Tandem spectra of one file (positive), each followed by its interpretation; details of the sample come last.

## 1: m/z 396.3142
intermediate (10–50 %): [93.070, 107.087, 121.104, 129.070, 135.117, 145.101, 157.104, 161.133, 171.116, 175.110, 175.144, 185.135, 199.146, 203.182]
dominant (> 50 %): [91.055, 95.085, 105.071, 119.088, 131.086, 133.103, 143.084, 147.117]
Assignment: Tentatively the lipid MG 20:4 (C23H38O4, [M+NH4]+). A better scan would help confirm this. Confidence 0.64. tR 463 s.
Peak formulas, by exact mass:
  203.182: C15H23+ (C8H19NO4 lost)
  185.135: C14H17+
  175.110: C12H15O+
  171.116: C13H15+
  161.133: C12H17+
  147.117: C11H15+
  145.101: C11H13+
  143.084: C11H11+
  135.117: C10H15+
  133.103: C10H13+
  131.086: C10H11+
  129.070: C10H9+
  119.088: C9H11+
  107.087: C8H11+
  105.071: C8H9+
  95.085: C7H11+
  93.070: C7H9+
  91.055: C7H7+

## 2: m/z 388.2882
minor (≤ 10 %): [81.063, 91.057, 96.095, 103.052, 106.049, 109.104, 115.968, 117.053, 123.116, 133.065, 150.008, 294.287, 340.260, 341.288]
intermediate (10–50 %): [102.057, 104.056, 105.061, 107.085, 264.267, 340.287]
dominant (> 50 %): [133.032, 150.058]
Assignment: Likely Met-C16:0, CCCCCCCCCCCCCCCC(=O)NC(CCSC)C(=O)O or a close isomer (C21H41NO3S, [M+H]+). Likely class: Carboxylic acids and derivatives. Confidence 0.79. tR 498 s.
Peak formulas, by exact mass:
  340.287: C20H38NO3+ (CH4S lost)
  264.267: C18H34N+ (C3H8O3S lost)
  150.058: C5H12NO2S+
  133.065: C9H9O+
  133.032: C5H9O2S+
  123.116: C9H15+
  117.053: C5H9O3+
  107.085: C8H11+
  106.049: C3H8NO3+
  103.052: C8H7+
  102.057: C4H8NO2+
  91.057: C4H11S+
Chance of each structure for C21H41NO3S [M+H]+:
  0.79 Met-C16:0, CCCCCCCCCCCCCCCC(=O)NC(CCSC)C(=O)O
  0.21 none of these

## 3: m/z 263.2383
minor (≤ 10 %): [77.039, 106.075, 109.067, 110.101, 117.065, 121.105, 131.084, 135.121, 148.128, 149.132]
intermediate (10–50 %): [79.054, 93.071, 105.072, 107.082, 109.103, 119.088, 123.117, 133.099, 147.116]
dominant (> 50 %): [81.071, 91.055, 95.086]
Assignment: Ion formula probably C18H31O+. Possibly formed in the source. Confidence 0.81. tR 464 s.
Peak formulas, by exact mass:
  149.132: C11H17+ (C7H14O lost)
  147.116: C11H15+ (C7H16O lost)
  123.117: C9H15+ (C9H16O lost)
  119.088: C9H11+ (C9H20O lost)
  109.103: C8H13+ (C10H18O lost)
  95.086: C7H11+ (C11H20O lost)
  93.071: C7H9+ (C11H22O lost)
  91.055: C7H7+ (C11H24O lost)
  81.071: C6H9+ (C12H22O lost)
  79.054: C6H7+ (C12H24O lost)
  77.039: C6H5+ (C12H26O lost)

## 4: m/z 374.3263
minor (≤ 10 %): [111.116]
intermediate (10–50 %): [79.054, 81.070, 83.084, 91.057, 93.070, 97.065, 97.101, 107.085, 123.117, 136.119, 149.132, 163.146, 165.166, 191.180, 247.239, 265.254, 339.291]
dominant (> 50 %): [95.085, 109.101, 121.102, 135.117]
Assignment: Likely the lipid MG 18:1 (C21H40O4, [M+NH4]+). Confidence 0.82. tR 495 s.
Peak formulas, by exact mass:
  339.291: C21H39O3+ (H2O + NH3 lost)
  265.254: C18H33O+ (C3H11NO3 lost)
  191.180: C14H23+ (C7H21NO4 lost)
  149.132: C11H17+
  135.117: C10H15+
  123.117: C9H15+
  121.102: C9H13+
  111.116: C8H15+
  109.101: C8H13+
  107.085: C8H11+
  97.101: C7H13+
  97.065: C6H9O+
  95.085: C7H11+
  93.070: C7H9+
  83.084: C6H11+
  81.070: C6H9+
  79.054: C6H7+

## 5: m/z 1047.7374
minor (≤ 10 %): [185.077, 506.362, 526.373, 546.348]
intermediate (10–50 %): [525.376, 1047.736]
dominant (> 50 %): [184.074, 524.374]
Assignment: Ion formula probably C52H109N2O14P2+. Some main peaks are unassigned, so the spectrum may be mixed. tR 435 s.

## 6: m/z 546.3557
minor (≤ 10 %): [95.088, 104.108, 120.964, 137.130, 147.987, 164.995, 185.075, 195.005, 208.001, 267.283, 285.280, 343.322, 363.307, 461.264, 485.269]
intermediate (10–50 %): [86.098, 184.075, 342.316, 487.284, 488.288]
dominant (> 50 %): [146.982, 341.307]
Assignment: Likely the lipid LPC 18:0 (C26H54NO7P, [M+Na]+). Confidence 0.75. tR 437 s.
Peak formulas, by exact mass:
  487.284: C23H45NaO7P+ (C3H9N lost)
  461.264: C21H43NaO7P+ (C5H11N lost)
  343.322: C21H43O3+
  341.307: C21H41O3+
  285.280: C18H37O2+
  146.982: C2H5NaO4P+
  104.108: C5H14NO+
  86.098: C5H12N+

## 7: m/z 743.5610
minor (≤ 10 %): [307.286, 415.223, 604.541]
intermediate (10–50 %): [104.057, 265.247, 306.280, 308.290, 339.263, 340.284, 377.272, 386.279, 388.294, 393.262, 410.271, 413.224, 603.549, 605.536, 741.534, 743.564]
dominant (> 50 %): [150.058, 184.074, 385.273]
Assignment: Ion formula probably C41H80N2O7P+. A better scan would help confirm this. Confidence 0.63. tR 497 s.
Peak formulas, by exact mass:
  743.564: C41H80N2O7P+ (precursor)
  604.541: C35H75NO4P+ (C6H5NO3 lost)
  415.223: C21H36O6P+
  340.284: C20H38NO3+
  306.280: C20H36NO+
  184.074: C5H15NO4P+

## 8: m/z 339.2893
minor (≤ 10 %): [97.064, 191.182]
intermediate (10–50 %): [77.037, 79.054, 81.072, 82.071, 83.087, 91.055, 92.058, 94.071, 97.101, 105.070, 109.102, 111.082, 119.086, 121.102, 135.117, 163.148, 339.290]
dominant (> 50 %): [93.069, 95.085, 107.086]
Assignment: Ion C21H39O3+, likely [M+H-H2O]+ of C21H40O4; structure open. Confidence 0.82. tR 492 s.
Peak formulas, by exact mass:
  339.290: C21H39O3+ (precursor)
  191.182: C14H23+ (C7H16O3 lost)
  163.148: C12H19+ (C9H20O3 lost)
  135.117: C10H15+
  121.102: C9H13+
  119.086: C9H11+
  111.082: C7H11O+
  109.102: C8H13+
  107.086: C8H11+
  105.070: C8H9+
  97.101: C7H13+
  97.064: C6H9O+
  95.085: C7H11+
  93.069: C7H9+
  91.055: C7H7+
  83.087: C6H11+
  81.072: C6H9+
  79.054: C6H7+

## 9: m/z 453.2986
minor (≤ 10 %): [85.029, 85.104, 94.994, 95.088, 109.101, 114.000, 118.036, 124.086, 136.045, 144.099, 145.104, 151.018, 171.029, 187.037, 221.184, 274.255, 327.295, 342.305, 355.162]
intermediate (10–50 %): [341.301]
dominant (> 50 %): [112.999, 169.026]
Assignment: [M+H]+ of C22H45O7P; a weak lead is CCCCCCCCCCCCCCCCCC(=O)OCC(O)COP(=O)(O)OC or something close to it. Confidence 0.65. tR 521 s.
Peak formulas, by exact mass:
  341.301: C21H41O3+ (CH5O4P lost)
  187.037: C4H12O6P+
  169.026: C4H10O5P+
  112.999: CH6O4P+
  109.101: C8H13+
  85.029: C4H5O2+
Chance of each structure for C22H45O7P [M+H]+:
  0.65 CCCCCCCCCCCCCCCCCC(=O)OCC(O)COP(=O)(O)OC
  0.35 none of these

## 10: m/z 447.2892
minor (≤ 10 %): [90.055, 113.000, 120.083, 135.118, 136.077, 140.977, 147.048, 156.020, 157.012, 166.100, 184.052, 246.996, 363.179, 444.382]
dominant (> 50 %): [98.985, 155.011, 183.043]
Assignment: Tentatively the lipid LPA 20:1 (C23H45O7P, [M+H-H2O]+). A better scan would help confirm this. Confidence 0.64. tR 471 s.
Peak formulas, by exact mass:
  135.118: C10H15+
  98.985: H4O4P+

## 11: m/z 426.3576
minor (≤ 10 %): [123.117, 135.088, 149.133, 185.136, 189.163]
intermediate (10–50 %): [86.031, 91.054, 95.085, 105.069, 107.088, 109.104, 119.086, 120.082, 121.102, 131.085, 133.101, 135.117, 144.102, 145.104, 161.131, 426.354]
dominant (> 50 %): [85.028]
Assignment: Ion formula probably C25H48NO4+. Confidence 0.78. tR 498 s.
Peak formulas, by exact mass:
  426.354: C25H48NO4+ (precursor)
  189.163: C14H21+
  161.131: C12H17+
  149.133: C11H17+
  144.102: C7H14NO2+
  135.117: C10H15+
  133.101: C10H13+
  131.085: C10H11+
  123.117: C9H15+
  121.102: C9H13+
  120.082: C8H10N+
  119.086: C9H11+
  107.088: C8H11+
  105.069: C8H9+
  95.085: C7H11+
  91.054: C7H7+
  85.028: C4H5O2+

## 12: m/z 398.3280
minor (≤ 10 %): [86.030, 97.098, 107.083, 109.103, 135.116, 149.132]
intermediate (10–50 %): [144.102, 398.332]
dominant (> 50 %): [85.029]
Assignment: Ion formula probably C23H44NO4+. Confidence 0.80. tR 437 s.
Peak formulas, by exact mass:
  398.332: C23H44NO4+ (precursor)
  144.102: C7H14NO2+
  85.029: C4H5O2+

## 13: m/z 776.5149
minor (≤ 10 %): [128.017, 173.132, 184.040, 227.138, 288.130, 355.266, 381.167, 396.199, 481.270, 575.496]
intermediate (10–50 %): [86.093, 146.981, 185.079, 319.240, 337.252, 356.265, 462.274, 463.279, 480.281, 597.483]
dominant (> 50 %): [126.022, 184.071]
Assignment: Tentatively the lipid PC 36:6;O (C44H76NO9P, [M+H-H2O]+). Confidence 0.56. tR 519 s.
Peak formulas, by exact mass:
  481.270: C26H42O6P+
  462.274: C26H41NO4P+
  355.266: C24H35O2+
  227.138: C9H24O4P+
  184.040: C11H6NO2+
  173.132: C13H17+

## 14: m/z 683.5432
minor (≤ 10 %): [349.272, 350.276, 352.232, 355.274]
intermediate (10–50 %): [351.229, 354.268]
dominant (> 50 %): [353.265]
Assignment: Ion formula probably C38H76NaO8+. A better scan would help confirm this. Confidence 0.85. tR 488 s.

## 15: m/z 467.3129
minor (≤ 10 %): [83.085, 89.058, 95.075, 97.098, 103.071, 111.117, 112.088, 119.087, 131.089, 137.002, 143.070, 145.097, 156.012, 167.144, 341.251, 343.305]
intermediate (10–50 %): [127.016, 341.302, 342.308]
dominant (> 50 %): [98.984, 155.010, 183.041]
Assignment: Ion C23H48O7P+, likely [M+H]+ of C23H47O7P; structure open. Confidence 0.89. tR 530 s.
Peak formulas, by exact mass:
  341.302: C21H41O3+ (C2H7O4P lost)
  183.041: C5H12O5P+
  167.144: C11H19O+
  155.010: C3H8O5P+
  127.016: C2H8O4P+
  119.087: C9H11+
  111.117: C8H15+
  98.984: H4O4P+
Chance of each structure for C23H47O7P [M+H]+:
  0.18 CCCCCCCCCCCCCCCCCC(=O)OCC(O)COP(=O)(O)OCC (in silico)
  0.82 none of these

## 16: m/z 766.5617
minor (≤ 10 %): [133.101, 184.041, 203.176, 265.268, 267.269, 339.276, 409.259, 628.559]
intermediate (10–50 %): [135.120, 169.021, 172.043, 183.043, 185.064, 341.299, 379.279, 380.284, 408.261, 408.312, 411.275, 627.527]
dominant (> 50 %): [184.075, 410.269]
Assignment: Ion formula probably C40H81NO10P+. Confidence 0.59. tR 498 s.
Peak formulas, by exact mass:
  627.527: C37H71O7+ (C3H10NO3P lost)
  409.259: C23H37O6+
  408.312: C24H42NO4+
  267.269: C18H35O+
  185.064: C5H13O7+
  184.041: C11H6NO2+
  133.101: C10H13+

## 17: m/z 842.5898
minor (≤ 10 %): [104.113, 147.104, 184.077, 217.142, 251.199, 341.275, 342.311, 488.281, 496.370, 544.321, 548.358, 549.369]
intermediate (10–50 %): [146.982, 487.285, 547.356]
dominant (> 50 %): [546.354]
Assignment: Ion formula probably C46H85NO10P+. A better scan would help confirm this. Confidence 0.76. tR 436 s.
Peak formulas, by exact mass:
  546.354: C28H53NO7P+

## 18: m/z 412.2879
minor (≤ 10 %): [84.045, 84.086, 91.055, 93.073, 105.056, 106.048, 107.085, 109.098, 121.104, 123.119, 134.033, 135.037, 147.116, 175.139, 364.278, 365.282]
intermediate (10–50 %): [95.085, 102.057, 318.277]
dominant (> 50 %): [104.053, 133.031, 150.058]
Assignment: Tentatively the lipid FA 18:2 amide of methionine (C23H41NO3S, [M+H]+). Confidence 0.58. tR 478 s.
Peak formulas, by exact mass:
  318.277: C21H36NO+ (C2H6O2S lost)
  150.058: C5H12NO2S+
  147.116: C11H15+
  133.031: C5H9O2S+
  107.085: C8H11+
  104.053: C4H10NS+
  102.057: C4H8NO2+
  95.085: C7H11+
  91.055: C7H7+

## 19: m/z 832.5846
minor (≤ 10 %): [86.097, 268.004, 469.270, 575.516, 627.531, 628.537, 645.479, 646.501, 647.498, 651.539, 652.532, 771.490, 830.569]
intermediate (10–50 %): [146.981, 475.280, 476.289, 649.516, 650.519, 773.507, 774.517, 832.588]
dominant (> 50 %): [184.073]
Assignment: Ion C48H83NO8P+, likely [M+H]+ of C48H82NO8P; structure open. Likely class: Glycerophospholipids. Confidence 0.84. tR 526 s.
Peak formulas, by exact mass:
  832.588: C48H83NO8P+ (precursor)
  773.507: C45H74O8P+ (C3H9N lost)
  476.289: C27H43NO4P+
  475.280: C24H44O7P+
  184.073: C5H15NO4P+
  86.097: C5H12N+

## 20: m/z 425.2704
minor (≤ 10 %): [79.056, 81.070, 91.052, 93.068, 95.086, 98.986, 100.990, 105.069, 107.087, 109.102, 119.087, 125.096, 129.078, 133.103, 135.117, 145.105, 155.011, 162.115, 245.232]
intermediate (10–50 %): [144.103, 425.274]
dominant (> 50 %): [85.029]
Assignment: Ion formula probably C20H42O7P+. A better scan would help confirm this. Confidence 0.61. tR 461 s.
Peak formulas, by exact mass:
  155.011: C3H8O5P+
  135.117: C10H15+
  119.087: C9H11+
  109.102: C8H13+
  107.087: C8H11+
  105.069: C8H9+
  98.986: H4O4P+
  95.086: C7H11+
  85.029: C4H5O2+
Chance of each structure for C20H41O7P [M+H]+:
  0.30 CCCCCCCCCCCCCCCC(=O)OCC(O)COP(=O)(O)OC
  0.70 none of these

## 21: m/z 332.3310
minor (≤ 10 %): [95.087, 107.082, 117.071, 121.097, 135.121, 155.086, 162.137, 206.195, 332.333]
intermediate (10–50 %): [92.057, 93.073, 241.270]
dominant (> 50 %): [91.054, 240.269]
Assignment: Likely Benzyl-dimethyl-tetradecylammonium, CCCCCCCCCCCCCC[N+](C)(C)Cc1ccccc1 or a close isomer (C23H42N, [M]+). A better scan would help confirm this. Confidence 0.85. tR 524 s.
Peak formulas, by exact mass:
  332.333: C23H42N+ (precursor)
  240.269: C16H34N+ (C7H8 lost)
  95.087: C7H11+
  91.054: C7H7+
Chance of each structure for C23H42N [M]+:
  0.85 Benzyl-dimethyl-tetradecylammonium, CCCCCCCCCCCCCC[N+](C)(C)Cc1ccccc1
  0.15 none of these

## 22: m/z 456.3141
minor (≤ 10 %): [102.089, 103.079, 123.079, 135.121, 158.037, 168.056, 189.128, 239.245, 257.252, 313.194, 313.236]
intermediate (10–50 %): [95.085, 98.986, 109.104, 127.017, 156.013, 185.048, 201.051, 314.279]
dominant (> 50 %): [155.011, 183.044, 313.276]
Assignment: Ion formula probably C21H47NO7P+. Confidence 0.85. tR 459 s.
Peak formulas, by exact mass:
  313.276: C19H37O3+ (C2H10NO4P lost)
  313.236: C18H33O4+ (C3H14NO3P lost)
  201.051: C5H14O6P+
  189.128: C13H17O+
  155.011: C3H8O5P+
  123.079: C8H11O+
  95.085: C7H11+

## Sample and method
Species: Mus musculus
MS platform: maXis
Preparation in this study: Frozen tissue extracted with methanol-water (7:3), sulfadimethoxine internal standard; reverse phase C18 LC, ESI positive, maXis Impact HD QTOF.
This injection: material: jejunum; treatment: gavage of Tyrosocholic acid; health: healthy; extract: methanol-water (7:3); background: antibiotic treated (ampicillin, vancomycin, neomycin, metronidazole); method: C18 reverse phase, ESI positive, maXis Impact HD
Data set: Antibiotic Mice All Tissue
Keywords: Antibiotics, Bile Acids, Mice tissue
